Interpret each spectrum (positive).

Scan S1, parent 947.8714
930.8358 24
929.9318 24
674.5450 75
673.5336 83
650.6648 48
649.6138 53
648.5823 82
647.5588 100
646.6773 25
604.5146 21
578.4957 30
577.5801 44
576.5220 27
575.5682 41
Tentative composition C59H115N2O6+. This scan alone may not settle the call. (p = 0.78). Retention 1754 s.
Assigned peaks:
- 649.6138: C42H81O4+
- 648.5823: C40H76N2O4+•
- 647.5588: C41H75O5+
- 604.5146: C37H68N2O4+•

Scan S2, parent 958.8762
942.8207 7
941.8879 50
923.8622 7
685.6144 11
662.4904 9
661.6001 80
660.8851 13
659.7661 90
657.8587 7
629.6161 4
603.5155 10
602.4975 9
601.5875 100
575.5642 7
The ion is C61H116NO6+. Retention 1754 s.

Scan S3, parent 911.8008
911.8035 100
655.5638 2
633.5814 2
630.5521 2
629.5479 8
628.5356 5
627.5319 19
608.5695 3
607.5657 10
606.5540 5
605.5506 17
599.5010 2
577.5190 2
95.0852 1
Ion C57H108NaO6+, likely [M+Na]+ of C57H108O6; structure open. Class: Glycerolipids. (p = 0.87). Retention 1760 s.
Assigned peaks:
- 911.8035: C57H108NaO6+ precursor
- 655.5638: C41H76NaO4+
- 627.5319: C39H72NaO4+
- 605.5506: C39H73O4+
- 599.5010: C37H68NaO4+
- 577.5190: C37H69O4+
- 95.0852: C7H11+

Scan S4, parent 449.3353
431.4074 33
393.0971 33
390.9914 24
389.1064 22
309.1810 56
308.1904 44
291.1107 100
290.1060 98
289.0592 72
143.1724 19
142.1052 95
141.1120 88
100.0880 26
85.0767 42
Tentative composition C26H45N2O4+. This scan alone may not settle the call. Some main peaks are unassigned, so the spectrum may be mixed. Retention 1765 s.

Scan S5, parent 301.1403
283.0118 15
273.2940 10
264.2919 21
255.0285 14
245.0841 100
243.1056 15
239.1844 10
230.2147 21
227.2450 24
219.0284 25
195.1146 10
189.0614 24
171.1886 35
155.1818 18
Tentative composition C16H22NaO4+. This scan alone may not settle the call. Retention 1774 s.

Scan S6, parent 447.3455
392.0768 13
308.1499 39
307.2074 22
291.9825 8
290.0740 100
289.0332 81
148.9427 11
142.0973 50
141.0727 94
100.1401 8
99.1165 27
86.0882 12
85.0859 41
Tentative composition C28H47O4+. Some main peaks are unassigned, so the spectrum may be mixed. Retention 1780 s.

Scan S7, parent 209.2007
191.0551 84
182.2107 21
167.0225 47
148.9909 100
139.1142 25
The ion is C13H25N2+. This scan alone may not settle the call. Some main peaks are unassigned, so the spectrum may be mixed. Retention 1789 s.

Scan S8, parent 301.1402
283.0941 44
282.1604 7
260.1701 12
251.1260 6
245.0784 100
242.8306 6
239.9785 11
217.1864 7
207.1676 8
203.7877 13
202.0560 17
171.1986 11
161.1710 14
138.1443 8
Tentative composition C16H22NaO4+. This scan alone may not settle the call. Retention 1796 s.

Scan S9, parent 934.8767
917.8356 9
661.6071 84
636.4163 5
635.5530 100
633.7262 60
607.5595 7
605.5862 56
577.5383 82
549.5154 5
The ion is C59H116NO6+. Retention 1798 s.

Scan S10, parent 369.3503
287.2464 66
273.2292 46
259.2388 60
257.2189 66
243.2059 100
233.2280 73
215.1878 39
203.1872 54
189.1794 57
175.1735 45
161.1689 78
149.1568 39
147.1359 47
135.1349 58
Tentative composition C27H45+. This scan alone may not settle the call. Some main peaks are unassigned, so the spectrum may be mixed. Retention 1799 s.

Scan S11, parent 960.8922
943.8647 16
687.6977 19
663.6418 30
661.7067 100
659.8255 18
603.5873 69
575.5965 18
The ion is C61H118NO6+. This scan alone may not settle the call. Retention 1803 s.

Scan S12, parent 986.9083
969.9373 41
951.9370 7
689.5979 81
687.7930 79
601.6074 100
Tentative composition C63H120NO6+. Retention 1803 s.

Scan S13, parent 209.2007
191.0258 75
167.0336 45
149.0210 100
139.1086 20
The ion is C13H25N2+. This scan alone may not settle the call. Some main peaks are unassigned, so the spectrum may be mixed. Retention 1812 s.

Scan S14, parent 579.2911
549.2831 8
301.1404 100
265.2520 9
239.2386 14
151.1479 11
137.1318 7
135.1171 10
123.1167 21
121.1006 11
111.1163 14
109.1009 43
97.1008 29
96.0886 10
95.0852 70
Tentative composition C32H44NaO8+. (p = 0.59). Retention 1816 s.
Assigned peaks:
- 549.2831: C31H42NaO7+ (loss of CH2O)
- 301.1404: C16H22NaO4+
- 265.2520: C18H33O+
- 151.1479: C11H19+
- 137.1318: C10H17+
- 135.1171: C10H15+
- 123.1167: C9H15+
- 121.1006: C9H13+
- 111.1163: C8H15+
- 109.1009: C8H13+
- 97.1008: C7H13+
- 95.0852: C7H11+

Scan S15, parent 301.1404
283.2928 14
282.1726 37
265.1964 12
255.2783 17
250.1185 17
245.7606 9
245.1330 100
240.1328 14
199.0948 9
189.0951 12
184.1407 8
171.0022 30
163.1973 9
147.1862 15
Tentative composition C16H22NaO4+. This scan alone may not settle the call. Retention 1819 s.

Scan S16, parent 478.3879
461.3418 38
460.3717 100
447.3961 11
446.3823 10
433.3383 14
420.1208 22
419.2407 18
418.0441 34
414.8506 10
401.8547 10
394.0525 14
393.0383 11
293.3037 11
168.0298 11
Tentative composition C29H52NO4+. Retention 1825 s.

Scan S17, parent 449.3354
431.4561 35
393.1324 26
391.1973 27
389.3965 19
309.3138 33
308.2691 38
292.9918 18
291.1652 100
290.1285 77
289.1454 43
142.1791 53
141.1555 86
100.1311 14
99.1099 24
Tentative composition C26H45N2O4+. This scan alone may not settle the call. Some main peaks are unassigned, so the spectrum may be mixed. Retention 1826 s.

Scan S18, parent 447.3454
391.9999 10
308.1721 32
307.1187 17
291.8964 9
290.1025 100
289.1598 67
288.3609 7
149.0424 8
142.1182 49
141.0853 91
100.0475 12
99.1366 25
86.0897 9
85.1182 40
Tentative composition C28H47O4+. This scan alone may not settle the call. Some main peaks are unassigned, so the spectrum may be mixed. Retention 1841 s.

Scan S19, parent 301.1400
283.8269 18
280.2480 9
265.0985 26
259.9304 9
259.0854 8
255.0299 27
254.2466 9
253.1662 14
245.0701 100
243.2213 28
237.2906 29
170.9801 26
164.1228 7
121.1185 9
The ion is C16H22NaO4+. This scan alone may not settle the call. Retention 1843 s.

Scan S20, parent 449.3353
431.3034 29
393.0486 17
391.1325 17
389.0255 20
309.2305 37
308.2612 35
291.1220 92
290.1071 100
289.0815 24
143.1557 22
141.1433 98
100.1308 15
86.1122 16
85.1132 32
Tentative composition C26H45N2O4+. This scan alone may not settle the call. Some main peaks are unassigned, so the spectrum may be mixed. Retention 1852 s.

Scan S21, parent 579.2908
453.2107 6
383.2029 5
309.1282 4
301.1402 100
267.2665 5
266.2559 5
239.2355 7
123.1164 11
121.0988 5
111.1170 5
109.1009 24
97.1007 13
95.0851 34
Tentative composition C32H44NaO8+. (p = 0.59). Retention 1866 s.
Assigned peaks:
- 383.2029: C18H32NaO7+
- 309.1282: C23H17O+
- 301.1402: C16H22NaO4+
- 123.1164: C9H15+
- 111.1170: C8H15+
- 109.1009: C8H13+
- 97.1007: C7H13+
- 95.0851: C7H11+

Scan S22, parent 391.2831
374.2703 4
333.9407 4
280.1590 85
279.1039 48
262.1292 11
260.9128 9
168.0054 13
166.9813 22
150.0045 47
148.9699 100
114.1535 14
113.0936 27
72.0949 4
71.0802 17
Tentative composition C24H39O4+. This scan alone may not settle the call. Some main peaks are unassigned, so the spectrum may be mixed. Retention 1885 s.

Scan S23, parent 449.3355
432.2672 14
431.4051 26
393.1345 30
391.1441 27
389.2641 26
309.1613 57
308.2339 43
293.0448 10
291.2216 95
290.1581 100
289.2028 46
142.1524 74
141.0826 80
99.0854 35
Tentative composition C26H45N2O4+. This scan alone may not settle the call. Some main peaks are unassigned, so the spectrum may be mixed. Retention 1889 s.

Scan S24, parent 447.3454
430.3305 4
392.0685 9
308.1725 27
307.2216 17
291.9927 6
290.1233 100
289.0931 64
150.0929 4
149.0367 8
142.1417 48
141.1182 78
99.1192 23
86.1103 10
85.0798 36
Tentative composition C28H47O4+. This scan alone may not settle the call. Some main peaks are unassigned, so the spectrum may be mixed. Retention 1891 s.

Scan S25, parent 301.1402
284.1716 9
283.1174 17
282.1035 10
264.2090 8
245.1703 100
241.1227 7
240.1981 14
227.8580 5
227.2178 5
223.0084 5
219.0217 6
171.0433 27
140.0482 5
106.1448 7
Tentative composition C16H22NaO4+. This scan alone may not settle the call. Retention 1905 s.

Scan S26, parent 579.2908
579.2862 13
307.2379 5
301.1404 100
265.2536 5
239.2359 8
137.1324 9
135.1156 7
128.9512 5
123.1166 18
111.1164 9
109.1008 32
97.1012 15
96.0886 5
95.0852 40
Tentative composition C32H44NaO8+. (p = 0.59). Retention 1910 s.
Assigned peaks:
- 579.2862: C32H44NaO8+ precursor
- 301.1404: C16H22NaO4+
- 265.2536: C18H33O+
- 239.2359: C16H31O+
- 137.1324: C10H17+
- 123.1166: C9H15+
- 111.1164: C8H15+
- 109.1008: C8H13+
- 97.1012: C7H13+
- 95.0852: C7H11+

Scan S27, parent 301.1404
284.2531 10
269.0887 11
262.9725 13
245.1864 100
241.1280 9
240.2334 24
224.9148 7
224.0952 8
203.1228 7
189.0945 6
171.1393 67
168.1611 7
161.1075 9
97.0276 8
Tentative composition C16H22NaO4+. This scan alone may not settle the call. Retention 1929 s.

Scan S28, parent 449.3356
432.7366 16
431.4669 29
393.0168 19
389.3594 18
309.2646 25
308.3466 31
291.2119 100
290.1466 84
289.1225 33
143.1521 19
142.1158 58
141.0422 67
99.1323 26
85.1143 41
Tentative composition C26H45N2O4+. This scan alone may not settle the call. Some main peaks are unassigned, so the spectrum may be mixed. Retention 1937 s.

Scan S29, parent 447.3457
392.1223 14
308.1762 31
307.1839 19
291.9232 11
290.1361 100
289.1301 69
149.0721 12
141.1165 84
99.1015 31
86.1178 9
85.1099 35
Tentative composition C28H47O4+. Some main peaks are unassigned, so the spectrum may be mixed. Retention 1940 s.

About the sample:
Organism: Homo sapiens
Preparation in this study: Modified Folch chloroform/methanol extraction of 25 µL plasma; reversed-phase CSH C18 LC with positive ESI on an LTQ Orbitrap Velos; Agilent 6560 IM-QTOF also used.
Material: plasma
Extract: modified Folch chloroform/methanol
Method: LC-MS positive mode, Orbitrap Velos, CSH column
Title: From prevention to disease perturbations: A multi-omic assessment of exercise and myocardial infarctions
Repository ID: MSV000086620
